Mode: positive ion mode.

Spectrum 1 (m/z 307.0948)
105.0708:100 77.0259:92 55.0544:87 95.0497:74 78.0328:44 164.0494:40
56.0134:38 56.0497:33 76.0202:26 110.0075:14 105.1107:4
Low-mass fragments fit 95.0497 C6H7O+, 56.0497 C3H6N+, 56.0134 C2H2NO+, 55.0544 C4H7+. Formula: undetermined. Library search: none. RT = 57 s

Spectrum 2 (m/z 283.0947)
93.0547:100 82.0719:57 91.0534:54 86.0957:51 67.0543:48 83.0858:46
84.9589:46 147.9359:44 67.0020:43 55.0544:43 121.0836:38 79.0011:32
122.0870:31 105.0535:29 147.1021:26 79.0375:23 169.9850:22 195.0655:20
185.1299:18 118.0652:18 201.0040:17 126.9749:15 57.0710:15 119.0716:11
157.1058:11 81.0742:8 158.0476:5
Low-mass fragments fit 147.1021 C7H15O3+, 118.0652 C8H8N+, 93.0547 C3H9O3+, 91.0534 C7H7+, 86.0957 C5H12N+, 83.0858 C6H11+, 67.0543 C5H7+, 55.0544 C4H7+. Possible markers: 91.0534 (benzyl or tropylium), 86.0957 (leucine or isoleucine immonium). Formula: undetermined. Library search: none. RT = 57 s

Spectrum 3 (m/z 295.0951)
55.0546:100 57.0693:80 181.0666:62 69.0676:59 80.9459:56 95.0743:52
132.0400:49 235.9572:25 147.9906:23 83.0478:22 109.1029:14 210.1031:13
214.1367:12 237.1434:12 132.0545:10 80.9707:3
Best ion formula, uncertain: C12H24O2PS2+. RT = 57 s

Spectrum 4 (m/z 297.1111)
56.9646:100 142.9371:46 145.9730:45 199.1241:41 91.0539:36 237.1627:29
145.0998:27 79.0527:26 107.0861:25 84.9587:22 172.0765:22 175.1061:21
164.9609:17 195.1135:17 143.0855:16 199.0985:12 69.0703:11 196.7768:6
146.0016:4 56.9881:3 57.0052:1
Low-mass fragments fit 143.0855 C11H11+, 107.0861 C8H11+, 91.0539 C7H7+, 69.0703 C5H9+. Possible markers: 91.0539 (benzyl or tropylium). Formula: undetermined. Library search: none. RT = 58 s

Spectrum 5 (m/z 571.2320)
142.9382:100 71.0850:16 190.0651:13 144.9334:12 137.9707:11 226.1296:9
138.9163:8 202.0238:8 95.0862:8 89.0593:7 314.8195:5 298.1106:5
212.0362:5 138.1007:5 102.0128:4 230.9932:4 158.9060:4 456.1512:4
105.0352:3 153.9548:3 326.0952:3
Low-mass fragments fit 95.0862 C7H11+, 89.0593 C4H9O2+, 71.0850 C5H11+. Formula: undetermined. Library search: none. RT = 59 s

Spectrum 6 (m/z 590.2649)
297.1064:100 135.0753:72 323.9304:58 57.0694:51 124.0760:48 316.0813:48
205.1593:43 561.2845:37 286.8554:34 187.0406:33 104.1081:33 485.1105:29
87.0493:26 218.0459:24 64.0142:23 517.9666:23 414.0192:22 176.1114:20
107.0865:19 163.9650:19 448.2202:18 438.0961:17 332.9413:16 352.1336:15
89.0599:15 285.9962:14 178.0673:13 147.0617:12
Low-mass fragments fit 124.0760 C7H10NO+, 89.0599 C4H9O2+, 57.0694 C4H9+. Formula: undetermined. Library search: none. RT = 60 s

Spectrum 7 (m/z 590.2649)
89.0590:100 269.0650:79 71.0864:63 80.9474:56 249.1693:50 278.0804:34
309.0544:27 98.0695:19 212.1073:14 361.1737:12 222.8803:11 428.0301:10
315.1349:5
Low-mass fragments fit 89.0590 C4H9O2+, 71.0864 C5H11+. Possible markers: 89.0590 (polyethylene glycol unit). Formula: undetermined. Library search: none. RT = 60 s

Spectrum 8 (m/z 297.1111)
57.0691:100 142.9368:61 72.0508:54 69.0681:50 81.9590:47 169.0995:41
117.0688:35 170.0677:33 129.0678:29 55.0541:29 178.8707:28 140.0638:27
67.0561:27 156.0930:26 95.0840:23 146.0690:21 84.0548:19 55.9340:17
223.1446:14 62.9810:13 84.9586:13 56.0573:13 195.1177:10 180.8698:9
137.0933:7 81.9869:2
Mass differences fit C2H8NO4P to 156.0930. Low-mass fragments fit 84.0548 C3H6N3+, 57.0691 C4H9+, 55.0541 C4H7+. Formula: undetermined. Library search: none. RT = 60 s

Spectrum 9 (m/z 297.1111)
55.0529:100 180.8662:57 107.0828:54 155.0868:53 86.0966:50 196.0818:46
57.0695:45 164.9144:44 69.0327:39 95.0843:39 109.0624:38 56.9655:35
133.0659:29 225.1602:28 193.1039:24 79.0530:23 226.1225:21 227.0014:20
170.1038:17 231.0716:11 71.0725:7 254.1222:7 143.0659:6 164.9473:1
Low-mass fragments fit 86.0966 C5H12N+, 57.0695 C4H9+. Possible markers: 86.0966 (leucine or isoleucine immonium). Formula: undetermined. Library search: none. RT = 63 s

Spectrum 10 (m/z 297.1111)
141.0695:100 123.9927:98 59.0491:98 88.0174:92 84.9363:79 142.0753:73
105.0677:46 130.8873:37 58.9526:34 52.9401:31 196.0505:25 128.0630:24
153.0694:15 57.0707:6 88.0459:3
Low-mass fragments fit 141.0695 C11H9+, 59.0491 C3H7O+, 57.0707 C4H9+. Formula: undetermined. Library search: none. RT = 64 s

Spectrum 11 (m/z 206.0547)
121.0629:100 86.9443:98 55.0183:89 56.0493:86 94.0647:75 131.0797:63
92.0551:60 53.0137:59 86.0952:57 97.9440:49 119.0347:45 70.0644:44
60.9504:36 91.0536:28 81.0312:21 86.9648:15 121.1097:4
Low-mass fragments fit 70.0644 C4H8N+, 56.0493 C3H6N+, 55.0183 C3H3O+, 53.0137 C2HN2+. Possible markers: 70.0644 (proline immonium). Formula: undetermined. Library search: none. RT = 64 s

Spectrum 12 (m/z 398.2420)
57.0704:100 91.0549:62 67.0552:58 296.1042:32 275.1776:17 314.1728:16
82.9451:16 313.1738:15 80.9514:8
Low-mass fragments fit 91.0549 C7H7+, 57.0704 C4H9+. Possible markers: 91.0549 (benzyl or tropylium). Formula: undetermined. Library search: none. RT = 68 s

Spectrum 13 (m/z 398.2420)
81.0168:100 98.0118:99 59.0122:91(C2H3O2+) 79.0533:79(C6H7+) 69.0188:75 55.0542:65(C4H7+)
178.0767:60(C14H10+•) 124.9995:54 120.0432:47 72.0804:47(C4H10N+) 223.0468:28 146.9801:23(C4N2NaO3+)
214.1116:22 136.8818:6 59.0326:5
Best ion formula, uncertain: C21H33N3NaO3+. Another ion of the same compound would help confirm this. RT = 69 s

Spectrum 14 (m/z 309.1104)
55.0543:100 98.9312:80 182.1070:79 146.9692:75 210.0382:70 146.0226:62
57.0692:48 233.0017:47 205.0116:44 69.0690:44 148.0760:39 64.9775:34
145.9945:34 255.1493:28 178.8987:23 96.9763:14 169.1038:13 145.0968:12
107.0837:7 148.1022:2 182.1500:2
Low-mass fragments fit 145.0968 C6H13N2O2+, 69.0690 C5H9+, 57.0692 C4H9+, 55.0543 C4H7+. Formula: undetermined. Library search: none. RT = 71 s

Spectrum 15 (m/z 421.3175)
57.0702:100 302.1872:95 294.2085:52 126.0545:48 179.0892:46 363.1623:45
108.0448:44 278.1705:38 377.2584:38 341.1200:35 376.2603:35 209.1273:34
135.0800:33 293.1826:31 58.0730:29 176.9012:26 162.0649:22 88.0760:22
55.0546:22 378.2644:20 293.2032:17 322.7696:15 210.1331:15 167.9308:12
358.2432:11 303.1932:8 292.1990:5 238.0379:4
Mass differences fit C2H7N to 376.2603. Low-mass fragments fit 108.0448 C6H6NO+, 88.0760 C4H10NO+, 57.0702 C4H9+, 55.0546 C4H7+. Formula candidates: C23H41N4O3+ (score 0.11, explains 58%). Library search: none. RT = 71 s

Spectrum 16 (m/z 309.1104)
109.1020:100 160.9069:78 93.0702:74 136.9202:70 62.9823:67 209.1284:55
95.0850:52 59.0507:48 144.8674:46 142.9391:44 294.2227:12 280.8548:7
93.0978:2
Low-mass fragments fit 95.0850 C7H11+, 93.0702 C7H9+. Formula: undetermined. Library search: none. RT = 72 s

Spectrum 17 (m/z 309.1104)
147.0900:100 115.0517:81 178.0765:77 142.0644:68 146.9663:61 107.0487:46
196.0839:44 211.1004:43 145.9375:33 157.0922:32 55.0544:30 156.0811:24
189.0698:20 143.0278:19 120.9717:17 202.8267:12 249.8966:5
Low-mass fragments fit 156.0811 C11H10N+, 142.0644 C10H8N+, 55.0544 C4H7+. Formula: undetermined. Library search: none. RT = 73 s

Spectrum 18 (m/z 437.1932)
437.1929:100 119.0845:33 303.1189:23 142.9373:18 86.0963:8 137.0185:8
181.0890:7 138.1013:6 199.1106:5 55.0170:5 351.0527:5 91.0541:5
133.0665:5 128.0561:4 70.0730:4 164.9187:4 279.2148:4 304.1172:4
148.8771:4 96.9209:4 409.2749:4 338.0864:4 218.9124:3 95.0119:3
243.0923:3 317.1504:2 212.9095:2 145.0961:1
Low-mass fragments fit 95.0119 C5H3O2+, 91.0541 C7H7+, 86.0963 C5H12N+, 55.0170 C3H3O+. Possible markers: 91.0541 (benzyl or tropylium), 86.0963 (leucine or isoleucine immonium). Formula: undetermined. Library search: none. RT = 73 s

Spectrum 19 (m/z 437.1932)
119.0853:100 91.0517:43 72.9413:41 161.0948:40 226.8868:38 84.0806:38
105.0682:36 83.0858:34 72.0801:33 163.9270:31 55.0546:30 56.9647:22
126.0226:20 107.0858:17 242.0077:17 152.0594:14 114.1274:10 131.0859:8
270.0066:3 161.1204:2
Low-mass fragments fit 131.0859 C10H11+, 119.0853 C9H11+, 114.1274 C7H16N+, 107.0858 C8H11+, 84.0806 C5H10N+, 83.0858 C6H11+, 72.0801 C4H10N+, 55.0546 C4H7+. Possible markers: 84.0806 (lysine or pipecolate immonium). Formula: undetermined. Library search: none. RT = 73 s

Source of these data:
Species: Tunicata
Acquired on: 6545 Q-TOF LC/MS
Preparation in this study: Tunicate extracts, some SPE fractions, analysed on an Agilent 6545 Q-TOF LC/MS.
Method: Agilent 6545 Q-TOF LC/MS
Material: tunicate
Data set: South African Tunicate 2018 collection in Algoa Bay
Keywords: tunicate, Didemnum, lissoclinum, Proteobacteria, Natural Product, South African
